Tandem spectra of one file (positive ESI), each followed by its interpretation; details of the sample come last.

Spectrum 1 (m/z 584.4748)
{57.0708, 408} = C4H9+
{59.0613, 7769}
{60.0646, 243}
{60.0818, 277}
{63.9179, 168}
{66.9378, 162}
{69.0710, 205}
{71.0862, 236}
{73.0292, 1313} = C3H5O2+
{85.1014, 269}
{86.8637, 191}
{87.0448, 346}
{88.1128, 6924}
{89.0604, 10000} = C4H9O2+
{89.1159, 215}
{91.9321, 479}
{102.1284, 1170}
{103.0396, 3555} = C4H7O3+
{133.0863, 4917} = C6H13O3+
{159.0807, 259}
{177.1127, 1583} = C8H17O4+
{184.0737, 903}
{184.2112, 201}
{225.1918, 216}
{315.1270, 1653}
{371.2278, 5420} = C16H35O9+
{372.2318, 286}
{567.4509, 304}
Annotation: Ion formula C30H66NO9+; adduct and structure open. This scan alone may not settle the call. Eluted at 283 s.

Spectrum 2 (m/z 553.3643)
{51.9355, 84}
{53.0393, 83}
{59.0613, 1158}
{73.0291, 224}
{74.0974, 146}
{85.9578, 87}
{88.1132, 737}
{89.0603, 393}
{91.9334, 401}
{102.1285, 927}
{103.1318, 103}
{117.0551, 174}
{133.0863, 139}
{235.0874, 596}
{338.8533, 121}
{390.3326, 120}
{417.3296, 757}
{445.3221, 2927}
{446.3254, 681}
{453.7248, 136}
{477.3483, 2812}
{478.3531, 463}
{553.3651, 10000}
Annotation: Low-mass fragments fit 117.0551 C5H9O3+, 102.1285 C6H16N+, 89.0603 C4H9O2+, 88.1132 C5H14N+, 73.0291 C3H5O2+, 59.0613 C2H7N2+. Candidate ion formulas, none certain: C33H49N2O5+ (80% of fragment height). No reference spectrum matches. Eluted at 283 s.

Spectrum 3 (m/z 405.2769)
{53.0142, 387}
{57.0709, 3628} = C4H9+
{59.0613, 2834}
{67.0550, 931} = C5H7+
{69.0709, 1868} = C5H9+
{71.0865, 4006} = C5H11+
{81.0706, 1682} = C6H9+
{82.9902, 3103} = H4O3P+
{83.0863, 1979} = C6H11+
{85.1021, 1018} = C6H13+
{91.9285, 587}
{91.9336, 543}
{95.0864, 4590} = C7H11+
{97.1017, 2157} = C7H13+
{103.1343, 453}
{109.1018, 1882} = C8H13+
{129.0188, 930}
{137.1334, 651} = C10H17+
{139.0158, 10000} = C3H8O4P+
{139.0955, 523}
{197.9550, 582}
{267.2684, 1747} = C18H35O+
{355.3979, 569}
{359.0881, 644}
{363.7582, 587}
{405.2782, 883} = C21H42O5P+ (precursor)
Annotation: Best ion formula, uncertain: C21H42O5P+. Eluted at 284 s.
Candidates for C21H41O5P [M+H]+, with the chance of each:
CCCCCCCCCCCCCCCCCC(=O)OCC1COP(O)O1 (in silico), p=17%
other, p=83%

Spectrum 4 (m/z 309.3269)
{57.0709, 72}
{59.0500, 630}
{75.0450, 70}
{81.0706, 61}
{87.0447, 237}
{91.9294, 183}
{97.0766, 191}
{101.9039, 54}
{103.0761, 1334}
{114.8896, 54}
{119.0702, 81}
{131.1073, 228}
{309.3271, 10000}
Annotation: Low-mass fragments fit 97.0766 C5H9N2+, 87.0447 C4H7O2+, 75.0450 C3H7O2+, 59.0500 C3H7O+, 57.0709 C4H9+. No confident formula. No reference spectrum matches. Eluted at 284 s.

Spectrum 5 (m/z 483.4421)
{56.0442, 322}
{57.0709, 5708} = C4H9+
{58.0741, 387}
{59.0613, 3611}
{71.0864, 5327} = C5H11+
{74.0970, 393}
{85.1020, 4658} = C6H13+
{86.0973, 961}
{88.1130, 2754}
{89.0603, 1688}
{91.9302, 1948}
{91.9353, 385}
{99.1174, 654} = C7H15+
{101.0602, 2959} = C5H9O2+
{102.1283, 443}
{104.1077, 10000}
{105.1109, 878}
{111.0448, 2676} = C6H7O2+
{125.0000, 1365}
{129.0552, 3521} = C6H9O3+
{147.0656, 2267} = C6H11O4+
{147.0807, 740} = C10H11O+
{184.0737, 2183}
{276.9303, 426}
{297.2445, 782} = C18H33O3+
{323.9506, 449}
{429.4041, 497}
Annotation: Ion C30H59O4+, likely [M+H]+ of C30H58O4; structure open. This scan alone may not settle the call. Eluted at 284 s.

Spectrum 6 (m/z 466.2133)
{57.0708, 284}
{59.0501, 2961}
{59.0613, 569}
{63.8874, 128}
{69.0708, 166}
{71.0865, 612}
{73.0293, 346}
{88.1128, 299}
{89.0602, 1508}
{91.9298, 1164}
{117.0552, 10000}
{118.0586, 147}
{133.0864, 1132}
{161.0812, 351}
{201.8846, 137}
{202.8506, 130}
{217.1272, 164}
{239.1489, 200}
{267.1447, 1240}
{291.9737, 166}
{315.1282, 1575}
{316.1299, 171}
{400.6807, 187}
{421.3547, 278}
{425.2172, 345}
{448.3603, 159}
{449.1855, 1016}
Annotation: Low-mass fragments fit 117.0552 C5H9O3+, 89.0602 C4H9O2+, 71.0865 C5H11+, 59.0613 C2H7N2+, 59.0501 C3H7O+. Commonly read as 89.0602 (polyethylene glycol unit), though other structures fit. Candidate ion formulas, none certain: C21H32N5O5S+ (83% of fragment height); C22H33N3O6P+ (83% of fragment height). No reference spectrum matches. Eluted at 285 s.

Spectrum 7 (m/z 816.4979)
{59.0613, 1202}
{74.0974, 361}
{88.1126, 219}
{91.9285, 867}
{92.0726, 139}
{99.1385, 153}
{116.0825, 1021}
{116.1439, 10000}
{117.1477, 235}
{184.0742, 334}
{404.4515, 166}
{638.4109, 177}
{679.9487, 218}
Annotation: Low-mass fragments fit 116.1439 C7H18N+, 59.0613 C2H7N2+. No confident formula. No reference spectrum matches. Eluted at 285 s.

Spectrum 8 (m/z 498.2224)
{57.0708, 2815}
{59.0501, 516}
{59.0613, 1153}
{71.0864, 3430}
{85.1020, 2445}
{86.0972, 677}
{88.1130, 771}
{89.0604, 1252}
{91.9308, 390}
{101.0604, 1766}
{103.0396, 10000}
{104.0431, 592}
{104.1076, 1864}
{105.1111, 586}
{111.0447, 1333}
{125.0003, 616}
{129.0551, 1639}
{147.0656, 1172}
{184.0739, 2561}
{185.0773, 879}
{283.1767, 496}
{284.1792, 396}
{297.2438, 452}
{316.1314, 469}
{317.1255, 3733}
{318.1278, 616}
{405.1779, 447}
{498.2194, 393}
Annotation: Low-mass fragments fit 104.1076 C5H14NO+, 103.0396 C4H7O3+, 89.0604 C4H9O2+, 88.1130 C5H14N+, 86.0972 C5H12N+, 85.1020 C6H13+, 71.0864 C5H11+, 59.0613 C2H7N2+, 59.0501 C3H7O+, 57.0708 C4H9+. Commonly read as 104.1076 (choline), though other structures fit. No confident formula. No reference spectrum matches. Eluted at 286 s.

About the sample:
Species: Homo sapiens
Mass spectrometer: Q-Exactive
Preparation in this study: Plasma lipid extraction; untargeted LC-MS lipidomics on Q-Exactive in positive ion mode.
Method: positive mode LC-MS, Q-Exactive
Material: plasma
Clinical group: early-stage lung cancer
Project: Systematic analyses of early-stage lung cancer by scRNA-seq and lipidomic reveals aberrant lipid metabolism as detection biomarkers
